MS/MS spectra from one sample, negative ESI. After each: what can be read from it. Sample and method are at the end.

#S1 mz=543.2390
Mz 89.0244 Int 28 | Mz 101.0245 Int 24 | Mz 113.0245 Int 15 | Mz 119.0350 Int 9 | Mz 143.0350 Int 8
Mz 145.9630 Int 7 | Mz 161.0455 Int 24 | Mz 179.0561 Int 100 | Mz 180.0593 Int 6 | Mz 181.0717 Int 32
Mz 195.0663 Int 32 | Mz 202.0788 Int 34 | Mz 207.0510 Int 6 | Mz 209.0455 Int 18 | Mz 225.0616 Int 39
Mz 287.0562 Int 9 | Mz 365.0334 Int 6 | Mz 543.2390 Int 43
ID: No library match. Candidate ion formulas, none certain: C25H39N2O9S- (score 0.35, explains 88%). Low-mass fragments fit 161.0455 C6H9O5-, 143.0350 C6H7O4-, 119.0350 C4H7O4-, 113.0245 C5H5O3-, 101.0245 C4H5O3-, 89.0244 C3H5O3-. Possible markers: 161.0455 (hexose fragment), 89.0244 (lactate).

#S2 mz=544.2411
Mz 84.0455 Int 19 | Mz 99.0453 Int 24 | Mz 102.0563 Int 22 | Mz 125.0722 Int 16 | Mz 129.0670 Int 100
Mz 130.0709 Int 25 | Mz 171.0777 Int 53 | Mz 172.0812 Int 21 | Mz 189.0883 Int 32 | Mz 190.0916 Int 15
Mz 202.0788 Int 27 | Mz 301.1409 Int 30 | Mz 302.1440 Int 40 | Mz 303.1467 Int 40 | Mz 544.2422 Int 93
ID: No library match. Formula: undetermined. Low-mass fragments fit 171.0777 C7H11N2O3-, 129.0670 C5H9N2O2-, 125.0722 C6H9N2O-, 102.0563 C4H8NO2-, 99.0453 C5H7O2-, 84.0455 C4H6NO-.

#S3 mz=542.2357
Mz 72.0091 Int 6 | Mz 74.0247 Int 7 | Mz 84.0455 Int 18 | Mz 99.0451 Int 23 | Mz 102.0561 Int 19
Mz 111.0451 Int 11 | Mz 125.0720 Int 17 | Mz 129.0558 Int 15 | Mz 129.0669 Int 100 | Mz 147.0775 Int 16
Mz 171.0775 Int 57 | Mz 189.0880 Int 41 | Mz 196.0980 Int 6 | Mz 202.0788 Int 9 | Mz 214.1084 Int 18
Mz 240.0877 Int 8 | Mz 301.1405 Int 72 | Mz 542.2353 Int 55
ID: Tentative composition C24H36N3O11-.
Fragment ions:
m/z 72.0091 C2H2NO2-
m/z 74.0247 C2H4NO2-
m/z 84.0455 C4H6NO-
m/z 99.0451 C5H7O2-
m/z 102.0561 C4H8NO2-
m/z 111.0451 C6H7O2-
m/z 125.0720 C6H9N2O-
m/z 129.0558 C6H9O3-
m/z 129.0669 C5H9N2O2-
m/z 147.0775 C5H11N2O3-
m/z 171.0775 C7H11N2O3-
m/z 189.0880 C7H13N2O4-
m/z 196.0980 C10H14NO3-
m/z 214.1084 C10H16NO4-
m/z 240.0877 C11H14NO5-
m/z 301.1405 C13H21N2O6-
m/z 542.2353 C24H36N3O11- (precursor)

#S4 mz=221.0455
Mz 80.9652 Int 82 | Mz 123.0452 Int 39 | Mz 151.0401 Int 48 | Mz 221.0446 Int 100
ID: Ion formula C11H9O5-; adduct and structure open.
Fragment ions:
m/z 123.0452 C7H7O2- loss of C4H2O3
m/z 151.0401 C8H7O3- loss of C3H2O2
m/z 221.0446 C11H9O5- (precursor)

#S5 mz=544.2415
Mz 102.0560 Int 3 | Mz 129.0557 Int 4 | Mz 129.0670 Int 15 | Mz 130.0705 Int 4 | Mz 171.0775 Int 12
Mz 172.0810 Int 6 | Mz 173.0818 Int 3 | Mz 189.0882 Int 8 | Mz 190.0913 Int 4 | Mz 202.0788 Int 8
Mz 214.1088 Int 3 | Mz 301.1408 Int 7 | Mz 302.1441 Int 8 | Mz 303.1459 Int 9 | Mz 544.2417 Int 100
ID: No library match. Candidate ion formulas, none certain: C26H34N5O8- (score 0.13, explains 82%). Low-mass fragments fit 173.0818 C8H13O4-, 171.0775 C7H11N2O3-, 129.0670 C5H9N2O2-, 129.0557 C6H9O3-, 102.0560 C4H8NO2-.

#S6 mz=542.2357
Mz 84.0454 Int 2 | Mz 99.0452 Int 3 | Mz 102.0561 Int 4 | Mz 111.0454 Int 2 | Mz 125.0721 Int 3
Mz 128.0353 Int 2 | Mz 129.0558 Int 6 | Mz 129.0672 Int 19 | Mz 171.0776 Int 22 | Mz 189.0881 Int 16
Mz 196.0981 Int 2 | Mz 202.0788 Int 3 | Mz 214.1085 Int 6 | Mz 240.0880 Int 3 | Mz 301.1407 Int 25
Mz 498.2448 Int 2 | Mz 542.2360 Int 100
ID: Tentative composition C24H36N3O11-.
Fragment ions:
m/z 84.0454 C4H6NO-
m/z 99.0452 C5H7O2-
m/z 102.0561 C4H8NO2-
m/z 111.0454 C6H7O2-
m/z 125.0721 C6H9N2O-
m/z 128.0353 C5H6NO3-
m/z 129.0558 C6H9O3-
m/z 129.0672 C5H9N2O2-
m/z 171.0776 C7H11N2O3-
m/z 189.0881 C7H13N2O4-
m/z 196.0981 C10H14NO3-
m/z 214.1085 C10H16NO4-
m/z 240.0880 C11H14NO5-
m/z 301.1407 C13H21N2O6-
m/z 498.2448 C23H36N3O9- loss of CO2
m/z 542.2360 C24H36N3O11- (precursor)

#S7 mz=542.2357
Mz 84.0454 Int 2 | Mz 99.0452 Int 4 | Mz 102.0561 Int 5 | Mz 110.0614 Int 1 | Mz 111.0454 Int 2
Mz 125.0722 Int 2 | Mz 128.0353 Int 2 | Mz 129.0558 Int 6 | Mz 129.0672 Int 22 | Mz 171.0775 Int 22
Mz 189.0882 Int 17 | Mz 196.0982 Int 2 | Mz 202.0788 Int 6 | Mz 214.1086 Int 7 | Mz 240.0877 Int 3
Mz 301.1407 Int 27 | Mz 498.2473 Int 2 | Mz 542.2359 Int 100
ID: Tentative composition C24H36N3O11-.
Fragment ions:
m/z 84.0454 C4H6NO-
m/z 99.0452 C5H7O2-
m/z 102.0561 C4H8NO2-
m/z 110.0614 C6H8NO-
m/z 111.0454 C6H7O2-
m/z 125.0722 C6H9N2O-
m/z 128.0353 C5H6NO3-
m/z 129.0558 C6H9O3-
m/z 129.0672 C5H9N2O2-
m/z 171.0775 C7H11N2O3-
m/z 189.0882 C7H13N2O4-
m/z 196.0982 C10H14NO3-
m/z 214.1086 C10H16NO4-
m/z 240.0877 C11H14NO5-
m/z 301.1407 C13H21N2O6-
m/z 542.2359 C24H36N3O11- (precursor)

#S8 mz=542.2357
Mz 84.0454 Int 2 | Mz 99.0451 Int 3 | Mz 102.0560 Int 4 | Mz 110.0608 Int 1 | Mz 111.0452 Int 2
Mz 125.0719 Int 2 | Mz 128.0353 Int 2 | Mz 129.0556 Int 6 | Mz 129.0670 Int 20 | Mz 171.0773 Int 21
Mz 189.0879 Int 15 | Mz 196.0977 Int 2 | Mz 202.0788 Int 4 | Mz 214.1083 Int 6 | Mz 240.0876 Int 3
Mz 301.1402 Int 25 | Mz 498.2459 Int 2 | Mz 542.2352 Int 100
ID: Tentative composition C24H36N3O11-.
Fragment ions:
m/z 84.0454 C4H6NO-
m/z 99.0451 C5H7O2-
m/z 102.0560 C4H8NO2-
m/z 110.0608 C6H8NO-
m/z 111.0452 C6H7O2-
m/z 125.0719 C6H9N2O-
m/z 128.0353 C5H6NO3-
m/z 129.0556 C6H9O3-
m/z 129.0670 C5H9N2O2-
m/z 171.0773 C7H11N2O3-
m/z 189.0879 C7H13N2O4-
m/z 196.0977 C10H14NO3-
m/z 214.1083 C10H16NO4-
m/z 240.0876 C11H14NO5-
m/z 301.1402 C13H21N2O6-
m/z 498.2459 C23H36N3O9- loss of CO2
m/z 542.2352 C24H36N3O11- (precursor)

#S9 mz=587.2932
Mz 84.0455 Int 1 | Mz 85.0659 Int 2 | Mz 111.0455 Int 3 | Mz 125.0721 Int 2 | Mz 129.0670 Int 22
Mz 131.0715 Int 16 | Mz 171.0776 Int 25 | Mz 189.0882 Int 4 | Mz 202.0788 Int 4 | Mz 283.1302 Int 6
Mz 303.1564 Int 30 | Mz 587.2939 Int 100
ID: Tentative composition C26H43N4O11-. Another ion of the same compound would help confirm this.
Fragment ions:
m/z 84.0455 C4H6NO-
m/z 85.0659 C5H9O-
m/z 111.0455 C6H7O2-
m/z 125.0721 C6H9N2O-
m/z 129.0670 C5H9N2O2-
m/z 131.0715 C6H11O3-
m/z 171.0776 C7H11N2O3-
m/z 189.0882 C7H13N2O4-
m/z 283.1302 C13H19N2O5-
m/z 303.1564 C13H23N2O6-
m/z 587.2939 C26H43N4O11- (precursor)

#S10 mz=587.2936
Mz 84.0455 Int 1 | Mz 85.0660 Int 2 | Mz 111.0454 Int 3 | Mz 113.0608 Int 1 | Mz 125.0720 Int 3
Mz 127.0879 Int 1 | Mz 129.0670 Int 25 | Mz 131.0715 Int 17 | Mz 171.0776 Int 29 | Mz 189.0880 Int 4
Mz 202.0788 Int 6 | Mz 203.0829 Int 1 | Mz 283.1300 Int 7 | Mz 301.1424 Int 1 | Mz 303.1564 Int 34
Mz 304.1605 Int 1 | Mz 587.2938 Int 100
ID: Tentative composition C26H43N4O11-. Another ion of the same compound would help confirm this.
Fragment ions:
m/z 84.0455 C4H6NO-
m/z 85.0660 C5H9O-
m/z 111.0454 C6H7O2-
m/z 125.0720 C6H9N2O-
m/z 129.0670 C5H9N2O2-
m/z 131.0715 C6H11O3-
m/z 171.0776 C7H11N2O3-
m/z 189.0880 C7H13N2O4-
m/z 283.1300 C13H19N2O5-
m/z 303.1564 C13H23N2O6-
m/z 587.2938 C26H43N4O11- (precursor)

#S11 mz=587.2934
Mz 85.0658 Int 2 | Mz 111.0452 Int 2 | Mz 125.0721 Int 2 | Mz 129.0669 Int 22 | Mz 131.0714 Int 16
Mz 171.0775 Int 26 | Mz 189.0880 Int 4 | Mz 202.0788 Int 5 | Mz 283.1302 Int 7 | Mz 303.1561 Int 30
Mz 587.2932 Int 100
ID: Tentative composition C26H43N4O11-. Another ion of the same compound would help confirm this.
Fragment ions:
m/z 85.0658 C5H9O-
m/z 111.0452 C6H7O2-
m/z 125.0721 C6H9N2O-
m/z 129.0669 C5H9N2O2-
m/z 131.0714 C6H11O3-
m/z 171.0775 C7H11N2O3-
m/z 189.0880 C7H13N2O4-
m/z 283.1302 C13H19N2O5-
m/z 303.1561 C13H23N2O6-
m/z 587.2932 C26H43N4O11- (precursor)

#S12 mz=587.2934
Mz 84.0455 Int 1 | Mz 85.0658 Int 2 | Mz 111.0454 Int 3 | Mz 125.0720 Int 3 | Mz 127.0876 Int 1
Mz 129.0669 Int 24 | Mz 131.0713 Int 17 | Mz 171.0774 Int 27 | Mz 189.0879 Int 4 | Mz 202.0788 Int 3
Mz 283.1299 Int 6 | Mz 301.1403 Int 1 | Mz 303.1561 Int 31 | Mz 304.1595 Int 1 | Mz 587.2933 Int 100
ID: Tentative composition C26H43N4O11-. Another ion of the same compound would help confirm this.
Fragment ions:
m/z 85.0658 C5H9O-
m/z 111.0454 C6H7O2-
m/z 125.0720 C6H9N2O-
m/z 129.0669 C5H9N2O2-
m/z 131.0713 C6H11O3-
m/z 171.0774 C7H11N2O3-
m/z 189.0879 C7H13N2O4-
m/z 283.1299 C13H19N2O5-
m/z 303.1561 C13H23N2O6-
m/z 587.2933 C26H43N4O11- (precursor)

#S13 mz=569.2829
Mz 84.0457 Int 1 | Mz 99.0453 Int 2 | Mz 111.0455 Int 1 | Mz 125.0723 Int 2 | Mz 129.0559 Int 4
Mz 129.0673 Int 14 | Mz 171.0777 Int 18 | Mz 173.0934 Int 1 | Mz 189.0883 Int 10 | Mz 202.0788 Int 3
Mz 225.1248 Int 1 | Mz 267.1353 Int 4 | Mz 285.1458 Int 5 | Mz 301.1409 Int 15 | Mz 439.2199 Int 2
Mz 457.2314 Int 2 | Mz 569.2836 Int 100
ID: Tentative composition C26H41N4O10-.
Fragment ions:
m/z 84.0457 C4H6NO-
m/z 99.0453 C5H7O2-
m/z 111.0455 C6H7O2-
m/z 125.0723 C6H9N2O-
m/z 129.0559 C6H9O3-
m/z 129.0673 C5H9N2O2-
m/z 171.0777 C7H11N2O3-
m/z 173.0934 C7H13N2O3-
m/z 189.0883 C7H13N2O4-
m/z 225.1248 C11H17N2O3-
m/z 267.1353 C13H19N2O4-
m/z 285.1458 C13H21N2O5-
m/z 301.1409 C13H21N2O6-
m/z 439.2199 C20H31N4O7- loss of C6H10O3
m/z 457.2314 C20H33N4O8- loss of C6H8O2
m/z 569.2836 C26H41N4O10- (precursor)

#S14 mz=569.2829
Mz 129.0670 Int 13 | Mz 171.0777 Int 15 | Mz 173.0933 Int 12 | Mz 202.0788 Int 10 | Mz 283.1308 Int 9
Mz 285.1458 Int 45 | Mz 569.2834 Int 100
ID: Tentative composition C26H41N4O10-. A better scan would help confirm this.
Fragment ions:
m/z 129.0670 C5H9N2O2-
m/z 171.0777 C7H11N2O3-
m/z 173.0933 C7H13N2O3-
m/z 283.1308 C13H19N2O5-
m/z 285.1458 C13H21N2O5-
m/z 569.2834 C26H41N4O10- (precursor)

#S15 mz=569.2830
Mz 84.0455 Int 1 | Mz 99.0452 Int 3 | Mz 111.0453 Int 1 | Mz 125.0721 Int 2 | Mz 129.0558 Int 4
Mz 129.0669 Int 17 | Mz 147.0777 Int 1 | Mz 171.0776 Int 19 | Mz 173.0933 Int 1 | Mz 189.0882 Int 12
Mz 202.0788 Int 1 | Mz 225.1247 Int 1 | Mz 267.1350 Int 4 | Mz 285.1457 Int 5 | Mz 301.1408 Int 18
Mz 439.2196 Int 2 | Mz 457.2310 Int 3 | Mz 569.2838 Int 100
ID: Tentative composition C26H41N4O10-.
Fragment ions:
m/z 84.0455 C4H6NO-
m/z 99.0452 C5H7O2-
m/z 111.0453 C6H7O2-
m/z 125.0721 C6H9N2O-
m/z 129.0558 C6H9O3-
m/z 129.0669 C5H9N2O2-
m/z 147.0777 C5H11N2O3-
m/z 171.0776 C7H11N2O3-
m/z 173.0933 C7H13N2O3-
m/z 189.0882 C7H13N2O4-
m/z 225.1247 C11H17N2O3-
m/z 267.1350 C13H19N2O4-
m/z 285.1457 C13H21N2O5-
m/z 301.1408 C13H21N2O6-
m/z 439.2196 C20H31N4O7- loss of C6H10O3
m/z 457.2310 C20H33N4O8- loss of C6H8O2
m/z 569.2838 C26H41N4O10- (precursor)

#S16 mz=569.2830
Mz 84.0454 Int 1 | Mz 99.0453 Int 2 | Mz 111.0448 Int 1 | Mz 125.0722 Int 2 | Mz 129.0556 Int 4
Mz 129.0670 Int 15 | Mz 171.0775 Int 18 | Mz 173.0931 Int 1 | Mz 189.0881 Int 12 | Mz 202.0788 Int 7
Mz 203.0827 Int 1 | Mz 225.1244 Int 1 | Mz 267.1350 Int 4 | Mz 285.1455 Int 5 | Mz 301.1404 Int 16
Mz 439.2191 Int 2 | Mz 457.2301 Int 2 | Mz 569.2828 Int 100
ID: Tentative composition C26H41N4O10-.
Fragment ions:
m/z 84.0454 C4H6NO-
m/z 99.0453 C5H7O2-
m/z 111.0448 C6H7O2-
m/z 125.0722 C6H9N2O-
m/z 129.0556 C6H9O3-
m/z 129.0670 C5H9N2O2-
m/z 171.0775 C7H11N2O3-
m/z 173.0931 C7H13N2O3-
m/z 189.0881 C7H13N2O4-
m/z 225.1244 C11H17N2O3-
m/z 267.1350 C13H19N2O4-
m/z 285.1455 C13H21N2O5-
m/z 301.1404 C13H21N2O6-
m/z 439.2191 C20H31N4O7- loss of C6H10O3
m/z 457.2301 C20H33N4O8- loss of C6H8O2
m/z 569.2828 C26H41N4O10- (precursor)

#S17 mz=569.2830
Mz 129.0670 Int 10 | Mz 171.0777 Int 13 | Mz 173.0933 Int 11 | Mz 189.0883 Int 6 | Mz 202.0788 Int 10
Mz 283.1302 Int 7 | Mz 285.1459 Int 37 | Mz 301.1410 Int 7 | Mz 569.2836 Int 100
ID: Tentative composition C26H41N4O10-. A better scan would help confirm this.
Fragment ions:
m/z 129.0670 C5H9N2O2-
m/z 171.0777 C7H11N2O3-
m/z 173.0933 C7H13N2O3-
m/z 189.0883 C7H13N2O4-
m/z 283.1302 C13H19N2O5-
m/z 285.1459 C13H21N2O5-
m/z 301.1410 C13H21N2O6-
m/z 569.2836 C26H41N4O10- (precursor)

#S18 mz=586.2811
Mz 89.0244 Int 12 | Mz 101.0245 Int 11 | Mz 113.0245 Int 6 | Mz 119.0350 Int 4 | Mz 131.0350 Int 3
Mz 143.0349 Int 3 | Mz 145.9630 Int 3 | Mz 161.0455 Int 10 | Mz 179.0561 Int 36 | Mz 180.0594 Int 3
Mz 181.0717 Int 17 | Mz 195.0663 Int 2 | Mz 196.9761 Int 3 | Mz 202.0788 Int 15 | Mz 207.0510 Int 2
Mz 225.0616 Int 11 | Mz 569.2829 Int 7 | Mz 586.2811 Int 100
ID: Ion C26H41N4O11-, likely [M-H]- of C26H42N4O11; structure open. What was isolated is the M+1 isotope of that ion.

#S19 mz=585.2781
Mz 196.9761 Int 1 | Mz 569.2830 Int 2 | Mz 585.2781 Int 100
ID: Tentative composition C26H41N4O11-. A better scan would help confirm this.

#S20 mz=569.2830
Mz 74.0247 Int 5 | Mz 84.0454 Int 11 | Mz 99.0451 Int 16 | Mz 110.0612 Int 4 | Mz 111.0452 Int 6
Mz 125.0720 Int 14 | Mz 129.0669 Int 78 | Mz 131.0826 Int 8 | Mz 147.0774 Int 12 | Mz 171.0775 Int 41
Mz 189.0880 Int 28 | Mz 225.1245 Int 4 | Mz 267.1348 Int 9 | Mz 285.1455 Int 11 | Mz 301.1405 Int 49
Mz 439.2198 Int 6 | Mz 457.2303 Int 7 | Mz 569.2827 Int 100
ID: Tentative composition C26H41N4O10-.
Fragment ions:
m/z 74.0247 C2H4NO2-
m/z 84.0454 C4H6NO-
m/z 99.0451 C5H7O2-
m/z 110.0612 C6H8NO-
m/z 111.0452 C6H7O2-
m/z 125.0720 C6H9N2O-
m/z 129.0669 C5H9N2O2-
m/z 131.0826 C5H11N2O2-
m/z 147.0774 C5H11N2O3-
m/z 171.0775 C7H11N2O3-
m/z 189.0880 C7H13N2O4-
m/z 225.1245 C11H17N2O3-
m/z 267.1348 C13H19N2O4-
m/z 285.1455 C13H21N2O5-
m/z 301.1405 C13H21N2O6-
m/z 439.2198 C20H31N4O7- loss of C6H10O3
m/z 457.2303 C20H33N4O8- loss of C6H8O2
m/z 569.2827 C26H41N4O10- (precursor)

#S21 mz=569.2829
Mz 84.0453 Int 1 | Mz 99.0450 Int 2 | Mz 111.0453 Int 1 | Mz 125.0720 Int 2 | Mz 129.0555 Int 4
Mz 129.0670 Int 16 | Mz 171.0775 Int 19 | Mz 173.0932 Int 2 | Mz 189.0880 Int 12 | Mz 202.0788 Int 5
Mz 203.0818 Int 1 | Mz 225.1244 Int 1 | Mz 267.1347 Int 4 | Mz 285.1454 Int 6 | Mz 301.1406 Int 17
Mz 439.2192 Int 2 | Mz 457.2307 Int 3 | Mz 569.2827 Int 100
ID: Tentative composition C26H41N4O10-.
Fragment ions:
m/z 84.0453 C4H6NO-
m/z 99.0450 C5H7O2-
m/z 111.0453 C6H7O2-
m/z 125.0720 C6H9N2O-
m/z 129.0555 C6H9O3-
m/z 129.0670 C5H9N2O2-
m/z 171.0775 C7H11N2O3-
m/z 173.0932 C7H13N2O3-
m/z 189.0880 C7H13N2O4-
m/z 225.1244 C11H17N2O3-
m/z 267.1347 C13H19N2O4-
m/z 285.1454 C13H21N2O5-
m/z 301.1406 C13H21N2O6-
m/z 439.2192 C20H31N4O7- loss of C6H10O3
m/z 457.2307 C20H33N4O8- loss of C6H8O2
m/z 569.2827 C26H41N4O10- (precursor)

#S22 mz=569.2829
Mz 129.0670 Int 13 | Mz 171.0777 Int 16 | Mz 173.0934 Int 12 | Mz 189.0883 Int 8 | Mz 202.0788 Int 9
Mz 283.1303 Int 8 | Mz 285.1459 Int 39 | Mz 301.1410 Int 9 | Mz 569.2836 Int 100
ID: Tentative composition C26H41N4O10-. A better scan would help confirm this.
Fragment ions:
m/z 129.0670 C5H9N2O2-
m/z 171.0777 C7H11N2O3-
m/z 173.0934 C7H13N2O3-
m/z 189.0883 C7H13N2O4-
m/z 283.1303 C13H19N2O5-
m/z 285.1459 C13H21N2O5-
m/z 301.1410 C13H21N2O6-
m/z 569.2836 C26H41N4O10- (precursor)

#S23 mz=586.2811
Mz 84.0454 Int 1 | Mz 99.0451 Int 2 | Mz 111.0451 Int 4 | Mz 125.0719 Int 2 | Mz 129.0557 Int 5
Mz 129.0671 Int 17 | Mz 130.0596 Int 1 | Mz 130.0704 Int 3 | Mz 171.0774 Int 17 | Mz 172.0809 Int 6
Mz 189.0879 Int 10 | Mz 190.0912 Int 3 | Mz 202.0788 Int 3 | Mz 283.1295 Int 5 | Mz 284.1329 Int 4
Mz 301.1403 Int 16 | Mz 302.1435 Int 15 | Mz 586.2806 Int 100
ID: Tentative composition C26H41N4O11-. What was isolated is the M+1 isotope of that ion.

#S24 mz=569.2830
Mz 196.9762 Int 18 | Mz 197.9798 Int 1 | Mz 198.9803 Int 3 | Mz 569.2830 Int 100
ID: Tentative composition C26H41N4O10-. A better scan would help confirm this.

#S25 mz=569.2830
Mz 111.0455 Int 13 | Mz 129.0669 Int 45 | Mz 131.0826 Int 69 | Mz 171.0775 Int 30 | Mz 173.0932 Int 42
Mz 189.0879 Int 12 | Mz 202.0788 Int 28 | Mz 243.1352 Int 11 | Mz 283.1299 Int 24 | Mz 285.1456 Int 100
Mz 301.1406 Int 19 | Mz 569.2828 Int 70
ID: Tentative composition C26H41N4O10-. A better scan would help confirm this.
Fragment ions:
m/z 111.0455 C6H7O2-
m/z 129.0669 C5H9N2O2-
m/z 131.0826 C5H11N2O2-
m/z 171.0775 C7H11N2O3-
m/z 173.0932 C7H13N2O3-
m/z 189.0879 C7H13N2O4-
m/z 243.1352 C11H19N2O4-
m/z 283.1299 C13H19N2O5-
m/z 285.1456 C13H21N2O5-
m/z 301.1406 C13H21N2O6-
m/z 569.2828 C26H41N4O10- (precursor)
